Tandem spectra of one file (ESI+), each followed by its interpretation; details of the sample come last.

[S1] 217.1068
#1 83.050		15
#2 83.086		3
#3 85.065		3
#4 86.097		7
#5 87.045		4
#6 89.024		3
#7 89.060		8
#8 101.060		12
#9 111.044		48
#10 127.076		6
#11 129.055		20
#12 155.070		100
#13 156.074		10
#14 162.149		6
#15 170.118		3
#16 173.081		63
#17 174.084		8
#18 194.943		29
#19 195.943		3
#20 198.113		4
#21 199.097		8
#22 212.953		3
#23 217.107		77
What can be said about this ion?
Tentatively Lactone G (AA-DEG), O=C1CCCCC(=O)OCCOCCO1 (C10H16O5, [M+H]+). RT 96 s.
Fragment ions: 83.050 C5H7O+ loss of C5H10O4 | 87.045 C4H7O2+ loss of C6H10O3 | 89.060 C4H9O2+ loss of C6H8O3 | 101.060 C5H9O2+ loss of C5H8O3 | 111.044 C6H7O2+ loss of C4H10O3 | 127.076 C7H11O2+ loss of C3H6O3 | 129.055 C6H9O3+ loss of C4H8O2 | 199.097 C10H15O4+ loss of H2O
Chance of each structure for C10H16O5 [M+H]+: Lactone G (AA-DEG), O=C1CCCCC(=O)OCCOCCO1: 62% | not listed: 38%

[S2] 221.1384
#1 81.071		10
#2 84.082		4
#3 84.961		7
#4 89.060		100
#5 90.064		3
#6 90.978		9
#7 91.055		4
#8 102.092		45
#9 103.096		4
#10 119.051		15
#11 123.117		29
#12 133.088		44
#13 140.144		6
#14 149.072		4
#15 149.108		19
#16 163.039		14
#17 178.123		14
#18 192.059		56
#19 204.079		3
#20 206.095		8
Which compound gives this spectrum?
Ion C10H21O5+, likely [M+H]+ of C10H20O5; structure open. Much of the strong signal is not assigned to this ion. RT 96 s.

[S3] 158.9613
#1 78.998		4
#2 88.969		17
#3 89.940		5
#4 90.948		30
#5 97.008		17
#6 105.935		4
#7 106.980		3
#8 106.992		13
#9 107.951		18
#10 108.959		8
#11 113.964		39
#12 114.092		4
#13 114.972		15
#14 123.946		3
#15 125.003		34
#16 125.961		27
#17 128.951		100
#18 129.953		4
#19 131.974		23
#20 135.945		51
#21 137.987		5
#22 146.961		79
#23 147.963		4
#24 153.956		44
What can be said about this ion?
Reads as inorganic or metal-containing ion. RT 97 s.

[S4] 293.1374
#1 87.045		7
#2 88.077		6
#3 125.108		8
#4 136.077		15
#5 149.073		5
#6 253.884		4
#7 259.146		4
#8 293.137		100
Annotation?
Ion C15H18N4NaO+, likely [M+Na]+ of C15H18N4O; structure open. Class: Benzene and substituted derivatives. Another ion of the same compound would help confirm this. RT 97 s.
Fragment ions: 88.077 C4H10NO+ | 125.108 C7H13N2+ loss of C8H5N2NaO | 136.077 C8H10NO+ loss of C7H8N3Na | 293.137 C15H18N4NaO+ precursor

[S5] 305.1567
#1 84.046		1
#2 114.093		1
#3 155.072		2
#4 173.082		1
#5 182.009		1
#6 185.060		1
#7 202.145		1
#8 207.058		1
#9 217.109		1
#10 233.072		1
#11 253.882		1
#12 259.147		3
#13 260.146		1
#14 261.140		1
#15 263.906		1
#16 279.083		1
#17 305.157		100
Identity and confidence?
Ion formula probably C12H26NaO7+. This scan alone may not settle the call. RT 98 s.

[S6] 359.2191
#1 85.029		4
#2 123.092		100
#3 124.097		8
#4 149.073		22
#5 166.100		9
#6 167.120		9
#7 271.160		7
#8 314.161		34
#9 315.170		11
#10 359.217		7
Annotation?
Ion formula probably C18H27N6O2+. RT 98 s.
Fragment ions: 123.092 C7H11N2+ | 314.161 C16H20N5O2+ loss of C2H7N | 315.170 C16H21N5O2+• | 359.217 C18H27N6O2+ precursor

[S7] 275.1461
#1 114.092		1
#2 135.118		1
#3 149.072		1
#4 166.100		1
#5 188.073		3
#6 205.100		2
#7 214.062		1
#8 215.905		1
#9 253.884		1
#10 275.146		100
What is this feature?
Composition C11H24NaO6+; not identified further. Another ion of the same compound would help confirm this. RT 99 s.

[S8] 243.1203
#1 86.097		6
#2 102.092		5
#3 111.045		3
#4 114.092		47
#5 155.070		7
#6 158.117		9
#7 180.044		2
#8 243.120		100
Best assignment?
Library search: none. No confident formula. Small ions: 86.097 C5H12N+. RT 101 s.

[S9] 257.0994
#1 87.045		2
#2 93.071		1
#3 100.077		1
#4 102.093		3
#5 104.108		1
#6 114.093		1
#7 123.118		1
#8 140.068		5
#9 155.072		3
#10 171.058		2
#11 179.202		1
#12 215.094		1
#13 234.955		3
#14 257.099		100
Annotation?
Composition C10H18NaO6+; not identified further. Another ion of the same compound would help confirm this. RT 102 s.

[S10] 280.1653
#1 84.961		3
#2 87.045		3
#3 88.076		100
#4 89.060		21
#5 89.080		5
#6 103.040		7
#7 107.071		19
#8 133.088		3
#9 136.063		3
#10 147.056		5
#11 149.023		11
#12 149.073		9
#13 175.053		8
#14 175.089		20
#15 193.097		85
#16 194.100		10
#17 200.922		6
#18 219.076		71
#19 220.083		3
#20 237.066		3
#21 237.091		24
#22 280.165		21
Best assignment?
Ion formula probably C14H22N3O3+. RT 103 s.
Fragment ions: 88.076 C4H10NO+ loss of C10H12N2O2 | 103.040 C4H7O3+ loss of C10H15N3 | 107.071 C4H11O3+ loss of C10H11N3 | 147.056 C8H7N2O+ loss of C6H15NO2 | 149.023 C8H5O3+ loss of C6H17N3 | 193.097 C10H13N2O2+ loss of C4H9NO | 280.165 C14H22N3O3+ precursor

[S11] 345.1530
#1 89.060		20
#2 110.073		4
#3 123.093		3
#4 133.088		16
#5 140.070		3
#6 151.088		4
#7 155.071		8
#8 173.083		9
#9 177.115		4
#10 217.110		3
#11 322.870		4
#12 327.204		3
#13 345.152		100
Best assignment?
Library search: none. No confident formula. Small ions: 123.093 C7H11N2+, 89.060 C4H9O2+. Often a marker: 89.060 (polyethylene glycol unit); isomers are possible. RT 103 s.

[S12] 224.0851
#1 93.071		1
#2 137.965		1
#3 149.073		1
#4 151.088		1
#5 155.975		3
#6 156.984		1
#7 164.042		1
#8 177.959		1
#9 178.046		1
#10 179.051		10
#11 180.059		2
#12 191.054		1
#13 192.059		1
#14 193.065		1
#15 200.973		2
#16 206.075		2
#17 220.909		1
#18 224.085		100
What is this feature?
Reads as calcium adduct ion (CaC8H21O2Cl+). RT 104 s.

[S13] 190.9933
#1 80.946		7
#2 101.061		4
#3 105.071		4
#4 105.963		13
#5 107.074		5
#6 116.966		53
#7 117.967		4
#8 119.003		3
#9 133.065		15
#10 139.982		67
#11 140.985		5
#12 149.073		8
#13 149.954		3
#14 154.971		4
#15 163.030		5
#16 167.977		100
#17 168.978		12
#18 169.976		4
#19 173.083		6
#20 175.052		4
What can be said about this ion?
Reads as inorganic or metal-containing ion. RT 105 s.

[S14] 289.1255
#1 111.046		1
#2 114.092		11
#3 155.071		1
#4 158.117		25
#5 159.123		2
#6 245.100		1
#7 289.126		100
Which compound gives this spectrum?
Composition C11H22NaO7+; not identified further. Another ion of the same compound would help confirm this. RT 105 s.

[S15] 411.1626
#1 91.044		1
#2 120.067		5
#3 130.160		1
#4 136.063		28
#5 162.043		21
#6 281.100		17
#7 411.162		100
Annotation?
Ion C16H23N6O7+, likely [M+H]+ of C16H22N6O7; structure open. Class: Purine nucleosides. RT 106 s.
Fragment ions: 120.067 C4H10NO3+ | 136.063 C7H8N2O+• | 162.043 C8H6N2O2+• | 281.100 C10H13N6O4+ loss of C6H10O3 | 411.162 C16H23N6O7+ precursor
Chance of each structure for C16H22N6O7 [M+H]+: CCC1OC(n2cnc3c(NC(=O)NC(C(=O)O)C(C)O)ncnc32)C(O)C1O (in silico): 13% | not listed: 87%

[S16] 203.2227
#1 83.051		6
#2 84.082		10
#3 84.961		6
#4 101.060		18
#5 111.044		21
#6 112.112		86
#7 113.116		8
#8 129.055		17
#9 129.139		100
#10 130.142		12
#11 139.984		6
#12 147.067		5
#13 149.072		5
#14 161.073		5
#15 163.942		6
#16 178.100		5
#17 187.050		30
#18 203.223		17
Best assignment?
[M+H]+ of C10H26N4, probably Spermine, NCCCNCCCCNCCCN. Much of the strong signal is not assigned to this ion. RT 106 s.

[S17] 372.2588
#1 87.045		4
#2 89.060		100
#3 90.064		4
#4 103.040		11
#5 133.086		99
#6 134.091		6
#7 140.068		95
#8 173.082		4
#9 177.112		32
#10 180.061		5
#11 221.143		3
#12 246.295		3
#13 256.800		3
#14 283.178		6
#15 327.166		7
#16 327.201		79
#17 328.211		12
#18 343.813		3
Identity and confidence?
Ion C16H38NO8+, likely [M+NH4]+ of C16H34O8; structure open. This scan alone may not settle the call. RT 107 s.
Fragment ions: 89.060 C4H9O2+ | 103.040 C4H7O3+ | 177.112 C8H17O4+ loss of C8H21NO4 | 283.178 C12H27O7+ loss of C4H11NO | 327.201 C14H31O8+ loss of C2H7N
Chance of each structure for C16H34O8 [M+NH4]+: CCOCCOCCOCCOCCOCCOCCOCCO: 16% | not listed: 84%

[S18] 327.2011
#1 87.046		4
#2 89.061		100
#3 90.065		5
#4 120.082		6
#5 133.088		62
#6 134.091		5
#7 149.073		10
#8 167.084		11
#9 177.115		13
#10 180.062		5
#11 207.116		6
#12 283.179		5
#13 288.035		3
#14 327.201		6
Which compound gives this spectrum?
Composition C14H31O8+; not identified further. This scan alone may not settle the call. Much of the strong signal is not assigned to this ion. RT 108 s.

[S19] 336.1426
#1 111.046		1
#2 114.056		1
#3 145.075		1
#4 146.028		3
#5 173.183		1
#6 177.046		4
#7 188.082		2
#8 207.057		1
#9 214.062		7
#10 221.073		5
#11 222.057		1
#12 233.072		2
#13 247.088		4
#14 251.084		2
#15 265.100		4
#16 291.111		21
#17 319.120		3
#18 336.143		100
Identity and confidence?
Ion formula probably C16H19N5NaO2+. This scan alone may not settle the call. RT 109 s.

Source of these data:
Species: Homo sapiens
Acquired on: Q Exactive
Study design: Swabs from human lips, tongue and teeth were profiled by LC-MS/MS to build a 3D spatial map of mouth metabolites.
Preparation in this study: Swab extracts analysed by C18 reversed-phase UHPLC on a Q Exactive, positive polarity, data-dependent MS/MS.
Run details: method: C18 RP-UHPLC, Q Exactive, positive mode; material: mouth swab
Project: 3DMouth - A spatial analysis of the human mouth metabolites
Keywords: Human, Swab, Mouth, Teeth
Repository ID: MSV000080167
